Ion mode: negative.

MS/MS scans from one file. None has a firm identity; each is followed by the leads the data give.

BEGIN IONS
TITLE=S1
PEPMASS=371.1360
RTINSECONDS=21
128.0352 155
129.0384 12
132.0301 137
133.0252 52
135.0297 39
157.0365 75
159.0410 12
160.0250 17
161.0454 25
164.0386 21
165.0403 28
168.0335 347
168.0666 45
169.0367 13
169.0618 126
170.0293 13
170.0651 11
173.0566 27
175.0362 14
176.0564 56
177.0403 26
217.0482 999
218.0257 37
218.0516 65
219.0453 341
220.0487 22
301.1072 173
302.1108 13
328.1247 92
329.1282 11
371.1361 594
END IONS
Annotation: By mass alone: 169.0618 C7H9N2O3-, 128.0352 C5H6NO3-.

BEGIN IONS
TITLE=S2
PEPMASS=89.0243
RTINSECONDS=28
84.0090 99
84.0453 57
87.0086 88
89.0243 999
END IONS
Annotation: C3H5O3-; most likely C3H6O3 as [M-H]-. No structure assigned.

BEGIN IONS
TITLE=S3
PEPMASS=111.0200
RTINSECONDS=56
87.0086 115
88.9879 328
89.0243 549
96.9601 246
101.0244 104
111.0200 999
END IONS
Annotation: No annotation.

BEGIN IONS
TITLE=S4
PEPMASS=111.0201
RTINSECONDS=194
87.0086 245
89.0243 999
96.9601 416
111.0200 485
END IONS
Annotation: Best ion formula, uncertain: C4H3N2O2-. Some main peaks are unassigned, so the spectrum may be mixed.

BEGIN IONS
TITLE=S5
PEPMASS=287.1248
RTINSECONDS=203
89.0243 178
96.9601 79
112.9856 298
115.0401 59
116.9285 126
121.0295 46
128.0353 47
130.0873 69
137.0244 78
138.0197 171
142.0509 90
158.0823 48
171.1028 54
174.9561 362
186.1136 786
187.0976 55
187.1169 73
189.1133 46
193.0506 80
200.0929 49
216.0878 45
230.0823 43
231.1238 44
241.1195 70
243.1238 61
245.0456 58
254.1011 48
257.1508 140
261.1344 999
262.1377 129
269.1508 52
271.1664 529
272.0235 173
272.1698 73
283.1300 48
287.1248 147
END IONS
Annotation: The ion is C12H19N2O6-. This ion alone may not settle the call. Some main peaks are unassigned, so the spectrum may be mixed.

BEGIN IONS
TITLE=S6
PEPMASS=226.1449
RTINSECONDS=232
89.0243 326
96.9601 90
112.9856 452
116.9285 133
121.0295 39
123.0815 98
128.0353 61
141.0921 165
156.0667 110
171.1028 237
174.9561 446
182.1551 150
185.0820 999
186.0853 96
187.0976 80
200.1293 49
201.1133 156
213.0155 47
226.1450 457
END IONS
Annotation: The ion is C12H20NO3-. This scan alone may not settle the call. Some main peaks are unassigned, so the spectrum may be mixed.

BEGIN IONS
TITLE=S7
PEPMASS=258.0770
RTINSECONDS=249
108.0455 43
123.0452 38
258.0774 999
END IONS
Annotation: The ion is C14H12NO4-. Class: Benzene and substituted derivatives. This scan alone may not settle the call. Estimated probability 0.98.
Fragment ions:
258.0774 = C14H12NO4- (precursor)
123.0452 = C7H7O2-
108.0455 = C6H6NO-

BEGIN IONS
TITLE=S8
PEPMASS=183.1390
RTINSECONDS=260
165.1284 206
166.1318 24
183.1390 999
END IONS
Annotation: Best ion formula, uncertain: C11H19O2-. This ion alone may not settle the call. Estimated probability 0.85.
Fragment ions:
183.1390 = C11H19O2- (precursor)
165.1284 = C11H17O-

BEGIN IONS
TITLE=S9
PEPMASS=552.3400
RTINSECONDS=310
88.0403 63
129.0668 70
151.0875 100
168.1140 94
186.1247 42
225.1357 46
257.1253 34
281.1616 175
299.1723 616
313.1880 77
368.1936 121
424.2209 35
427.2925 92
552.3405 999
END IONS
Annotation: Best ion formula, uncertain: C27H46N5O7-. This ion alone may not settle the call. Estimated probability 0.67.
Fragment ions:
552.3405 = C27H46N5O7- (precursor)
427.2925 = C21H39N4O5-
424.2209 = C19H30N5O6-
368.1936 = C16H26N5O5-
313.1880 = C14H25N4O4-
299.1723 = C13H23N4O4-
257.1253 = C10H17N4O4-
225.1357 = C10H17N4O2-
186.1247 = C8H16N3O2-
168.1140 = C8H14N3O-
151.0875 = C8H11N2O-
129.0668 = C5H9N2O2-
88.0403 = C3H6NO2-

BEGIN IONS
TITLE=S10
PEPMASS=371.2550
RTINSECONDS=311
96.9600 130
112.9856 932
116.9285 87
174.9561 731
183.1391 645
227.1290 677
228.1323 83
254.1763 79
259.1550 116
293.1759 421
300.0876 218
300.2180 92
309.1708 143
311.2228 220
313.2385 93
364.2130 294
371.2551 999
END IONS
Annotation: The ion is C19H35N2O5-. This scan alone may not settle the call.

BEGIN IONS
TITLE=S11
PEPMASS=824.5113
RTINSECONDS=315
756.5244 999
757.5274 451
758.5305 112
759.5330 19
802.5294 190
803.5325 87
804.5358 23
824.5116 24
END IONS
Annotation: Best ion formula, uncertain: C38H71N7NaO11-. This ion alone may not settle the call. Estimated probability 0.80.
Fragment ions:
824.5116 = C38H71N7NaO11- (precursor)
756.5244 = C37H70N7O9-

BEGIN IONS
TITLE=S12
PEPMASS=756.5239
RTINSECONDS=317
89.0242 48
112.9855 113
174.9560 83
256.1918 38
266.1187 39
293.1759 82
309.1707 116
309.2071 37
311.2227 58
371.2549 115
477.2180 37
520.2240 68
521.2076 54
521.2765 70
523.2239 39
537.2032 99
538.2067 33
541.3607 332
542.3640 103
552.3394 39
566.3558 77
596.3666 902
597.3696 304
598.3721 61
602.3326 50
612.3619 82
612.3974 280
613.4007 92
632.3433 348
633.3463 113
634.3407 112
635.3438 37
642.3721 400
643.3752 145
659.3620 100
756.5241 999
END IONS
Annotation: The ion is C37H70N7O9-. This scan alone may not settle the call.

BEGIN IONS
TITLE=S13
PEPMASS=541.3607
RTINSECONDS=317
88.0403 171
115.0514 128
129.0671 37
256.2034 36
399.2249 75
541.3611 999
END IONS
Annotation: C27H49N4O7-; most likely C27H50N4O7 as [M-H]-. No structure assigned. This scan alone may not settle the call. Estimated probability 0.90.
Fragment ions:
541.3611 = C27H49N4O7- (precursor)
399.2249 = C18H31N4O6-
256.2034 = C13H26N3O2-
129.0671 = C5H9N2O2-
115.0514 = C4H7N2O2-
88.0403 = C3H6NO2-

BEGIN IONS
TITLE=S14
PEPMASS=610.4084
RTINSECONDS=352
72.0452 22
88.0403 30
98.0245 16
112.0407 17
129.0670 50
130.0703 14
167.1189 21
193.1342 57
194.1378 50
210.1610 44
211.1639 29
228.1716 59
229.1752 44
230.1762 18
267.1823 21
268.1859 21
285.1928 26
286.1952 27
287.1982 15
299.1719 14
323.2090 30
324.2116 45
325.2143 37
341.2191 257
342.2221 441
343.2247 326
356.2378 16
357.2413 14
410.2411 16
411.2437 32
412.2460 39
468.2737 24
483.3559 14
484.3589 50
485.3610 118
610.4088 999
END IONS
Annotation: By mass alone: 129.0670 C5H9N2O2-, 88.0403 C3H6NO2-, 72.0452 C3H6NO-.

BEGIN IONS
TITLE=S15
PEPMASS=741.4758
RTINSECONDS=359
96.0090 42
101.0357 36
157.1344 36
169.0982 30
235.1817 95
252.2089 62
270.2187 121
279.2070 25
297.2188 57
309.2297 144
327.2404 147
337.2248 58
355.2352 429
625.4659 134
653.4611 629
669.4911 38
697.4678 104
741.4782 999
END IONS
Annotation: By mass alone: 157.1344 C8H17N2O-, 101.0357 C3H5N2O2-, 96.0090 C4H2NO2-. Formula candidates: C36H65N6O10-, score 0.16.

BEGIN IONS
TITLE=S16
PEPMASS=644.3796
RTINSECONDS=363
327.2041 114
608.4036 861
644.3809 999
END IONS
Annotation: C31H55ClN5O7-; most likely C31H55N5O7 as [M+Cl]-. No structure assigned. This ion alone may not settle the call. Estimated probability 0.92.
Fragment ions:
644.3809 = C31H55ClN5O7- (precursor)
608.4036 = C31H54N5O7-
327.2041 = C15H27N4O4-
